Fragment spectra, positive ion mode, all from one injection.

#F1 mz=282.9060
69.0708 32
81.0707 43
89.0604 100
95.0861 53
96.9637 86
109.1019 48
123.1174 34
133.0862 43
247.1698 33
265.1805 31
Low-mass fragments fit 81.0707 C6H9+, 69.0708 C5H9+. No confident formula. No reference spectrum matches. The spectrum may be mixed. RT 33.2 min. CE 27.5.

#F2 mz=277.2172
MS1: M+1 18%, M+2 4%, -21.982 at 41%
67.0551 22 C5H7+
93.0706 31 C7H9+
96.9623 22
96.9658 28
109.0653 29 C7H9O+
121.1018 23
135.1171 24
157.0499 100
217.1954 25 C16H25+
277.2163 59 C18H29O2+ precursor
Ion formula C18H29O2+; adduct and structure open. RT 33.3 min. CE 27.5.

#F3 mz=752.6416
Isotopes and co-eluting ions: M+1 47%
69.0707 29 C5H9+
81.0706 26 C6H9+
87.0447 32 C4H7O2+
89.0604 63
95.0862 100 C7H11+
109.1018 24 C8H13+
133.0862 52
453.3584 49 C27H49O5+
479.3745 77 C29H51O5+
577.5201 41 C37H69O4+
Ion formula probably C45H86NO7+. RT 33.3 min. CE 27.5.

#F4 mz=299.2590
57.0708 65 C4H9+
65.9897 100
69.0708 61 C5H9+
71.0864 61 C5H11+
81.0706 69 C6H9+
83.0862 76 C6H11+
95.0862 83 C7H11+
97.1018 61 C7H13+
109.1018 61 C8H13+
123.1172 53
Ion formula C18H35O3+; adduct and structure open. The spectrum may be mixed. RT 33.3 min. CE 27.5.

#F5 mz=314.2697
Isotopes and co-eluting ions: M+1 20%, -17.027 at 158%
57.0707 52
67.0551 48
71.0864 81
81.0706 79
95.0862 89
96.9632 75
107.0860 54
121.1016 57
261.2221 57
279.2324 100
Neutral losses: H2O + NH3 to 279.2324. Low-mass fragments fit 107.0860 C8H11+, 95.0862 C7H11+, 81.0706 C6H9+, 71.0864 C5H11+, 67.0551 C5H7+, 57.0707 C4H9+. No confident formula. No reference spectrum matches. RT 33.4 min. CE 27.5.

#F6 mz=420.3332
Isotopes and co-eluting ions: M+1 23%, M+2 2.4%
89.0605 39
90.9773 30
95.0862 26 C7H11+
96.9653 32
133.0863 26
135.1171 100
191.1802 31 C14H23+
195.1232 75 C8H19O5+
318.8456 31
360.8924 22
Ion formula probably C22H46NO6+. RT 33.4 min. CE 27.5.

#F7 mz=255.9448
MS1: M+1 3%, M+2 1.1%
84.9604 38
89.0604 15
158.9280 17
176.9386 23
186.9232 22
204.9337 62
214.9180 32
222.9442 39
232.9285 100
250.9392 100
Likely inorganic or metal-containing ion. RT 33.4 min. CE 27.5.

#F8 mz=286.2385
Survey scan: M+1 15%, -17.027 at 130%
66.0350 36 C4H4N+
71.0863 17 C5H11+
81.0706 18 C6H9+
95.0861 27 C7H11+
141.1278 18 C9H17O+
155.1434 17 C10H19O+
223.2060 20 C15H27O+
233.1907 18 C16H25O+
251.2010 100 C16H27O2+
269.2114 20
Ion formula probably C16H32NO3+. RT 33.5 min. CE 27.5.

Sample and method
Sample origin: Homo sapiens
Acquired on: Thermo Q Exactive Orbitrap
Preparation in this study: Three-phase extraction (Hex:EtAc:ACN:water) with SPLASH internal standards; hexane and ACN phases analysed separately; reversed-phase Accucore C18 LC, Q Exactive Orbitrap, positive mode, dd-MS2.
Sample metadata: material: adipose tissue; extract: hexane phase (neutral lipids); clinical group: healthy; chromatography: Reversed phase; Thermo Accucore C18 (150 x 2.1mm,2.6um); sample source: Abdominal WAT
Dataset: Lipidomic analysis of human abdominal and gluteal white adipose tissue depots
